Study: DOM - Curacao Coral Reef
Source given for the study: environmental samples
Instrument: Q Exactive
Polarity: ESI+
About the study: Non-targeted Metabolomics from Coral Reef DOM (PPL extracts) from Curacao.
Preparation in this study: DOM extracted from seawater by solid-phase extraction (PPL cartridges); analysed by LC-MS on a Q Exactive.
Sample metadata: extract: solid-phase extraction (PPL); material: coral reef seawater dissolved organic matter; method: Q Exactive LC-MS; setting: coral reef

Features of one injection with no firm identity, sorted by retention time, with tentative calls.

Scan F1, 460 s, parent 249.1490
**Medium, 5-25%** 105.0700 [C8H9+],107.0855 [C8H11+],119.0855 [C9H11+],133.1013 [C10H13+],145.1012 [C11H13+],161.0963 [C11H13O+ (loss of C4H8O2)],161.1324 [C12H17+ (loss of C3H4O3)],182.0963,185.1322 [C14H17+ (loss of CH2O2 + H2O)],189.0907 [C12H13O2+ (loss of C3H8O)],203.1071 [C13H15O2+ (loss of C2H6O)],207.0805
**Large, above 25% of base peak** 95.0492 [C6H7O+],189.1272 [C13H17O+ (loss of C2H4O2)],203.1431 [C14H19O+ (loss of CH2O2)],231.1380 [C15H19O2+ (loss of H2O)],232.0758,249.1481 [precursor]
Annotation: Composition C15H21O3+; not identified further.

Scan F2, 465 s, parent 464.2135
**Medium, 5-25%** 81.0702 [C6H9+],95.0856 [C7H11+],99.0443 [C5H7O2+],109.0650 [C7H9O+],121.1012 [C9H13+],173.0809 [C8H13O4+],191.0916 [C8H15O5+],259.1158,277.1273 [C12H21O7+],383.1830,401.1946,429.1871,429.2311
**Large, above 25% of base peak** 85.0286 [C4H5O2+],87.0442 [C4H7O2+],155.0704 [C8H11O3+],171.0656 [C8H11O4+],189.0757 [C8H13O5+]
Annotation: Ion C20H34NO11+, likely [M+NH4]+ of C20H30O11; structure open.

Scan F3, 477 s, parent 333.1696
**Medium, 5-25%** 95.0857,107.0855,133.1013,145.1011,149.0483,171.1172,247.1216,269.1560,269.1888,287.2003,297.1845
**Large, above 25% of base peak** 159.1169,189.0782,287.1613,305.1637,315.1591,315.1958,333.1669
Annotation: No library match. No confident formula. Neutral losses: H2O to 315.1591, C6H10O5 to 171.1172. Low-mass fragments fit 171.1172 C13H15+, 159.1169 C12H15+, 145.1011 C11H13+, 133.1013 C10H13+, 107.0855 C8H11+, 95.0857 C7H11+.

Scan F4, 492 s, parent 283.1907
**Medium, 5-25%** 93.0699 [C7H9+],95.0855 [C7H11+],100.0756,107.0856 [C8H11+],109.1011 [C8H13+],121.1012 [C9H13+],131.0855 [C10H11+],133.1013 [C10H13+],135.1168 [C10H15+],167.1431 [C11H19O+],173.1322 [C13H17+],191.1428 [C13H19O+ (loss of C3H8O3)],205.1227 [C13H17O2+ (loss of C3H10O2)],247.1695 [C16H23O2+ (loss of 2 H2O)],265.1805 [C16H25O3+ (loss of H2O)]
**Large, above 25% of base peak** 99.0441 [C5H7O2+],156.1384,241.1911
Annotation: Tentative composition C16H27O4+.

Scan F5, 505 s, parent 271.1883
**Medium, 5-25%** 81.0701 [C6H9+],85.0648 [C5H9O+],93.0701 [C7H9+],95.0856 [C7H11+],105.0700 [C8H9+],107.0855 [C8H11+],109.0649 [C7H9O+],109.1012 [C8H13+],119.0857 [C9H11+],121.1012 [C9H13+],123.1168 [C9H15+],133.1012 [C10H13+],161.1330 [C12H17+],195.1202,197.1333,235.1691,253.1214
**Large, above 25% of base peak** 271.1880 [precursor]
Annotation: Tentative composition C13H28NaO4+. Another ion of the same compound would help confirm this.

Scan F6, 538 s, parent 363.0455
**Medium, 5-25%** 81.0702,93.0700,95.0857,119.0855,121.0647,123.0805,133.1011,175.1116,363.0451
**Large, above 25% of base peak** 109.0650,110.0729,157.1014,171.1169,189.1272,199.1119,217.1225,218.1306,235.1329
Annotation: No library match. No confident formula. Low-mass fragments fit 157.1014 C12H13+, 133.1011 C10H13+, 123.0805 C8H11O+, 121.0647 C8H9O+, 119.0855 C9H11+, 109.0650 C7H9O+, 95.0857 C7H11+, 93.0700 C7H9+, 81.0702 C6H9+.

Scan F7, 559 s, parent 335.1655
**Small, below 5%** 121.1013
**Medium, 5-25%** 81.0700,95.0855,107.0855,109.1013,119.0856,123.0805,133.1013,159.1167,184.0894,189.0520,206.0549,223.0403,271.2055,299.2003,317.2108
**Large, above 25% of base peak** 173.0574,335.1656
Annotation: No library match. No confident formula. Low-mass fragments fit 159.1167 C12H15+, 133.1013 C10H13+, 123.0805 C8H11O+, 121.1013 C9H13+, 119.0856 C9H11+, 109.1013 C8H13+, 107.0855 C8H11+, 95.0855 C7H11+, 81.0700 C6H9+.

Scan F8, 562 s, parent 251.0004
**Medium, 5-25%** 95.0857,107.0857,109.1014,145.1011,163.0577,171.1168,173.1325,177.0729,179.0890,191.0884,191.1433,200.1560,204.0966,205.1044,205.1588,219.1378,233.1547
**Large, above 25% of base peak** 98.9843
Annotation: [M+H]+ of C6H13Cl2O4P; a weak lead is Bis-(1-chloro-2-propyl) phosphate, CC(CCl)OP(=O)(O)OC(C)CCl or something close to it.
